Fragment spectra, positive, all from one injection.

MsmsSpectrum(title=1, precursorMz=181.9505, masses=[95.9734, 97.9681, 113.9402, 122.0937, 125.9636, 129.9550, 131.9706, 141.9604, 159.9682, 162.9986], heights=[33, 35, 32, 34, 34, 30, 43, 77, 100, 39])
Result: Tentative composition C4HNNaO4S+. Another ion of the same compound would help confirm this. Some main peaks are unassigned, so the spectrum may be mixed. Elutes at 77 s.

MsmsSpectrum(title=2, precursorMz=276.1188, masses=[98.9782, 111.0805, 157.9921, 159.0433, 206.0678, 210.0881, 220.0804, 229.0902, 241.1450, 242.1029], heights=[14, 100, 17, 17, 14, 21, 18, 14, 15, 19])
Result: Tentative formulas, best first: C10H18N3O6+, score 0.17. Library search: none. Elutes at 175 s.

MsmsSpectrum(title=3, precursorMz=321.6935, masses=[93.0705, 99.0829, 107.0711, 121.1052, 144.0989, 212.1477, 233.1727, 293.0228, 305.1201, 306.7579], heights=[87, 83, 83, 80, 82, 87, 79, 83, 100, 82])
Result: Small ions: 93.0705 C7H9+. No confident formula. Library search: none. Elutes at 236 s.

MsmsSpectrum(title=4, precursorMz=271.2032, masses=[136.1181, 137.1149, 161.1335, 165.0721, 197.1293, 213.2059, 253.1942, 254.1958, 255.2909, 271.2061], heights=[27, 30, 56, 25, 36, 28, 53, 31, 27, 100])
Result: Composition C19H27O+; not identified further. A better scan would help confirm this. Some main peaks are unassigned, so the spectrum may be mixed. Elutes at 249 s.

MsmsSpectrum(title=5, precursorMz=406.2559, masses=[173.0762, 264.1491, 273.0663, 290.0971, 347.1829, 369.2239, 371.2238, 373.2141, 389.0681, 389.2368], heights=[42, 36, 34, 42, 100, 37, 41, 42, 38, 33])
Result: Tentative composition C21H37NNaO5+. Another ion of the same compound would help confirm this. Some main peaks are unassigned, so the spectrum may be mixed. Elutes at 260 s.

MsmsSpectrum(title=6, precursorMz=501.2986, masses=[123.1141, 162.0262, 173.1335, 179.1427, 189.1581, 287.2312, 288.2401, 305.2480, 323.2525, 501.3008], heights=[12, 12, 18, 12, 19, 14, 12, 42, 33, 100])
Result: Tentative formulas, best first: C28H41N2O6+, score 0.37; C25H45N2O6S+, score 0.18. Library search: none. Elutes at 278 s.

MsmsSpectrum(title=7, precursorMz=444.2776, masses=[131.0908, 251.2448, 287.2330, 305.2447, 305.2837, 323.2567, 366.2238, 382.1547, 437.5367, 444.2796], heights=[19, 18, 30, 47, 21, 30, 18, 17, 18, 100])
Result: No confident formula. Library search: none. Elutes at 283 s.

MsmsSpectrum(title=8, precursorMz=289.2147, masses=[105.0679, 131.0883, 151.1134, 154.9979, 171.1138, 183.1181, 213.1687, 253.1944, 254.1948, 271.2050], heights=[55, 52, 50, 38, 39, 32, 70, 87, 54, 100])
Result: Composition C19H29O2+; not identified further. Some main peaks are unassigned, so the spectrum may be mixed. Elutes at 296 s.

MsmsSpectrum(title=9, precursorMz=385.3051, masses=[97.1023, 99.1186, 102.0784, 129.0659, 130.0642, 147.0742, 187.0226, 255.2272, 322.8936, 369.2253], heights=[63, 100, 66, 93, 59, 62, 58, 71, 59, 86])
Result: Small ions: 97.1023 C7H13+. No confident formula. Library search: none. Elutes at 367 s.

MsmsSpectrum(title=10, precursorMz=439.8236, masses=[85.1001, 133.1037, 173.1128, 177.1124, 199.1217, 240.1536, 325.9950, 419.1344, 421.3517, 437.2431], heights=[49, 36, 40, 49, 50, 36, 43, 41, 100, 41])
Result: Small ions: 85.1001 C6H13+. No confident formula. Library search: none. Elutes at 425 s.

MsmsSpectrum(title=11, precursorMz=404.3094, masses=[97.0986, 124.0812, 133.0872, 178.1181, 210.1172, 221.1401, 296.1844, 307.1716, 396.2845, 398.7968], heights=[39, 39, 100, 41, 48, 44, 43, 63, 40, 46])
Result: No confident formula. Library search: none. Elutes at 427 s.

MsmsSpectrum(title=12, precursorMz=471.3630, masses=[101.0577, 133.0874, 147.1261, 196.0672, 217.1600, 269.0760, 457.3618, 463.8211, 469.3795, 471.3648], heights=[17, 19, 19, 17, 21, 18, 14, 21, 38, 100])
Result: Tentative composition C25H52NaO6+. Another ion of the same compound would help confirm this. Elutes at 473 s.

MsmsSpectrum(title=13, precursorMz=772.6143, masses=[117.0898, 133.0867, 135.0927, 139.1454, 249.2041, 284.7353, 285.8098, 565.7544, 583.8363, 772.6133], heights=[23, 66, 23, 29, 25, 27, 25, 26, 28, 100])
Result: No confident formula. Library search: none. Elutes at 526 s.

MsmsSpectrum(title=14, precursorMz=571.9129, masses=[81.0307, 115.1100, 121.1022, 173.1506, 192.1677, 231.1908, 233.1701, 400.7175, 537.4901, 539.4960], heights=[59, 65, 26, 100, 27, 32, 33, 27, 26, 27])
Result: Small ions: 121.1022 C9H13+. No confident formula. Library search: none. Elutes at 541 s.

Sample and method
Sample origin: Homo sapiens
Mass spectrometer: maXis
This injection: clinical group: healthy; treatment: no beauty products; method: C18 positive ESI, maXis Q-TOF; time: week 1.5; material: skin swab, Armpit
Dataset: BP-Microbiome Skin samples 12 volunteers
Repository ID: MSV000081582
